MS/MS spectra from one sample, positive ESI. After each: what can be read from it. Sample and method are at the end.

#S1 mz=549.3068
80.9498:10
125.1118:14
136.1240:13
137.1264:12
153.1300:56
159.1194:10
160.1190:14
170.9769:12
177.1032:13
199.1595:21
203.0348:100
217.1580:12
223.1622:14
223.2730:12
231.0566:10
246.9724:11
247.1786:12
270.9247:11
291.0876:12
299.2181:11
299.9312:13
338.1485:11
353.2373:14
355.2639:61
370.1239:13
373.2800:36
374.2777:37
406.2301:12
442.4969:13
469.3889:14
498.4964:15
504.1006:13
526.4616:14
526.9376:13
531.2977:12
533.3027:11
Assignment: Best ion formula, uncertain: C30H45O9+. Much of the strong signal is not assigned to this ion. tR 313 s.

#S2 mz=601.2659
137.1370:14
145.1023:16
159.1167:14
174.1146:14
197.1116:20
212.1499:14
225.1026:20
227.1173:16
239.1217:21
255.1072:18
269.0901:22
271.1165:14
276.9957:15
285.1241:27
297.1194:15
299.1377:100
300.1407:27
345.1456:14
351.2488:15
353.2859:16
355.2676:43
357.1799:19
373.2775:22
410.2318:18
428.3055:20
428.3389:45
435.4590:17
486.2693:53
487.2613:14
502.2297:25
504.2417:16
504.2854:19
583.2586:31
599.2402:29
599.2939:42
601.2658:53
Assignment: Best ion formula, uncertain: C33H37N4O7+. tR 315 s.

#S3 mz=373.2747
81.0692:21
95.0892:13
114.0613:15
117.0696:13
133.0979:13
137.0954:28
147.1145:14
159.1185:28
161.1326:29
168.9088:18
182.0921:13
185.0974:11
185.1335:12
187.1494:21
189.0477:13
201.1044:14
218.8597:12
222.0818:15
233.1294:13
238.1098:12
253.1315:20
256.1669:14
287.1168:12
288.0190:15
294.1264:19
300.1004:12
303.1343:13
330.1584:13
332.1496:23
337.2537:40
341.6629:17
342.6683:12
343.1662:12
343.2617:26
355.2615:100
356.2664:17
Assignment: Composition C24H37O3+; not identified further. Much of the strong signal is not assigned to this ion. tR 312 s.

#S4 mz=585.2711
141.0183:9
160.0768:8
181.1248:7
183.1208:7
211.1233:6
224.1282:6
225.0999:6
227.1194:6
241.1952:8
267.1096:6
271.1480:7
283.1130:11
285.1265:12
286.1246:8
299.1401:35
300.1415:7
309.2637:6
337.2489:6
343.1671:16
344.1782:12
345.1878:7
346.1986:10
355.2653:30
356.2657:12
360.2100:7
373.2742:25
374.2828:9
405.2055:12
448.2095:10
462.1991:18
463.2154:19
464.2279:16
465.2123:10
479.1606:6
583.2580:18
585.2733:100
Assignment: Best ion formula, uncertain: C33H37N4O6+. Class: Tetrapyrroles and derivatives. (p = 0.68). tR 320 s.
Peak assignments: m/z 141.0183 C6H5O4+ | m/z 160.0768 C10H10NO+ | m/z 211.1233 C14H15N2+ | m/z 224.1282 C12H18NO3+ | m/z 225.0999 C9H13N4O3+ | m/z 227.1194 C14H15N2O+ | m/z 241.1952 C18H25+ | m/z 267.1096 C11H15N4O4+ | m/z 271.1480 C21H19+ | m/z 283.1130 C21H15O+ | m/z 285.1265 C19H15N3+• | m/z 286.1246 C20H16NO+ | m/z 299.1401 C17H19N2O3+ | m/z 343.1671 C19H23N2O4+ | m/z 344.1782 C22H22N3O+ | m/z 345.1878 C24H25O2+ | m/z 346.1986 C15H28N3O6+ | m/z 585.2733 C33H37N4O6+ (precursor)

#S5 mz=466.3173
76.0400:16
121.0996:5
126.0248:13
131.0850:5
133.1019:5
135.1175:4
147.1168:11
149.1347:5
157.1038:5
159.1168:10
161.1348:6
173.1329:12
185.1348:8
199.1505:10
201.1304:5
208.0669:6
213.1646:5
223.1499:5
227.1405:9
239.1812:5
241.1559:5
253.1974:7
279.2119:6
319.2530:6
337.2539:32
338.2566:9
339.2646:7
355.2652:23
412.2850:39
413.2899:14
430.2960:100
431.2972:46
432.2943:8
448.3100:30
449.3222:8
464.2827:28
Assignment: [M+H]+ of C26H43NO6; a weak lead is glycohyocholic acid, CC(CCC(=O)NCC(=O)O)C1CCC2C3C(O)C(O)C4CC(O)CCC4(C)C3CCC12C or something close to it. Class: Steroids and steroid derivatives. (p = 0.56). tR 315 s.
Peak assignments: m/z 76.0400 C2H6NO2+ | m/z 133.1019 C10H13+ | m/z 135.1175 C10H15+ | m/z 147.1168 C11H15+ | m/z 159.1168 C12H15+ | m/z 173.1329 C13H17+ | m/z 213.1646 C16H21+ | m/z 223.1499 C17H19+ | m/z 239.1812 C18H23+ | m/z 253.1974 C19H25+ | m/z 337.2539 C24H33O+ (C2H11NO5 lost) | m/z 355.2652 C24H35O2+ (C2H9NO4 lost) | m/z 412.2850 C26H38NO3+ (3 H2O lost) | m/z 430.2960 C26H40NO4+ (2 H2O lost) | m/z 448.3100 C26H42NO5+ (H2O lost)

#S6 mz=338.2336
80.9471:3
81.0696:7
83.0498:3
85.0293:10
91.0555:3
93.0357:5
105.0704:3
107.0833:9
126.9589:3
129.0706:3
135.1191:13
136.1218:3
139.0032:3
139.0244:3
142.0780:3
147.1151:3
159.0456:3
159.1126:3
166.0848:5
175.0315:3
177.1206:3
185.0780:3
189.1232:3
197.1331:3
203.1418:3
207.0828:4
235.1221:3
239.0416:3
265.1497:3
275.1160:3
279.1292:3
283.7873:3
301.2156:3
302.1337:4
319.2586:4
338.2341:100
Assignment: Likely formula C19H31NO4 ([M+H]+, ion C19H32NO4+). tR 313 s.

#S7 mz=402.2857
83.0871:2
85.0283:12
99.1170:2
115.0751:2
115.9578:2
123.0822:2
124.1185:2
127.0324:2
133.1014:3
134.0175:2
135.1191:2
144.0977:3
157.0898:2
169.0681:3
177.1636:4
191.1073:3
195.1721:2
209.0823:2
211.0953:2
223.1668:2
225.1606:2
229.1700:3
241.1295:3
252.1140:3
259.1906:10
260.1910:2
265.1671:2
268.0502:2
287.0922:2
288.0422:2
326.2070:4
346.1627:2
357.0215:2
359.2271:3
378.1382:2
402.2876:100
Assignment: By mass alone: 133.1014 C10H13+, 99.1170 C7H15+, 85.0283 C4H5O2+. Formula candidates: C21H40NO6+, score 0.32. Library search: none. tR 318 s.

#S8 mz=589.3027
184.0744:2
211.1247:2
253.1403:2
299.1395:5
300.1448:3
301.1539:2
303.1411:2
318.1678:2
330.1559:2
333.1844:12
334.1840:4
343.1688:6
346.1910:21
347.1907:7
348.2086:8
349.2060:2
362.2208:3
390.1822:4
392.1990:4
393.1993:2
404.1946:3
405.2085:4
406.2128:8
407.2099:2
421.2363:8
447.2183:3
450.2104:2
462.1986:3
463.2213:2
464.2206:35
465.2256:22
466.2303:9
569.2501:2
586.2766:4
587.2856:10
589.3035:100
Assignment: Likely formula C33H40N4O6 ([M+H]+, ion C33H41N4O6+). Class: Tetrapyrroles and derivatives. (p = 0.83). tR 314 s.
Chance of each structure for C33H40N4O6 [M+H]+: CC=C1C(=CC2=NC(=Cc3[nH]c(CC4NC(=O)C(CC)=C4C)c(C)c3CCC(=O)O)C(CCC(=O)O)=C2C)NC(=O)C1C (in silico) 0.13 | something else 0.87
Peak assignments: m/z 211.1247 C14H15N2+ | m/z 253.1403 C9H21N2O6+ | m/z 299.1395 C17H19N2O3+ | m/z 300.1448 C14H22NO6+ | m/z 303.1411 C21H19O2+ | m/z 318.1678 C13H24N3O6+ | m/z 346.1910 C22H24N3O+ | m/z 347.1907 C23H25NO2+• | m/z 348.2086 C22H26N3O+ | m/z 390.1822 C23H24N3O3+ (C10H17NO3 lost) | m/z 392.1990 C23H26N3O3+ (C10H15NO3 lost) | m/z 393.1993 C27H25N2O+ (C6H16N2O5 lost) | m/z 405.2085 C26H29O4+ (C7H12N4O2 lost) | m/z 406.2128 C24H28N3O3+ (C9H13NO3 lost) | m/z 407.2099 C23H27N4O3+ (C10H14O3 lost) | m/z 421.2363 C22H33N2O6+ (C11H8N2 lost) | m/z 447.2183 C28H31O5+ (C5H10N4O lost) | m/z 450.2104 C30H28NO3+ (C3H13N3O3 lost) | m/z 464.2206 C26H30N3O5+ (C7H11NO lost) | m/z 465.2256 C26H31N3O5+• | m/z 589.3035 C33H41N4O6+ (precursor)

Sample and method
Species: Homo sapiens
Acquired on: maXis 4G
Preparation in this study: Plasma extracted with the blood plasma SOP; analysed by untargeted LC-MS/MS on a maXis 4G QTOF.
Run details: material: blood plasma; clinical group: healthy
Data set: Nobel twin study blood plasma
Keywords: blood, serum, twins, NAFLD, Cirrhosis
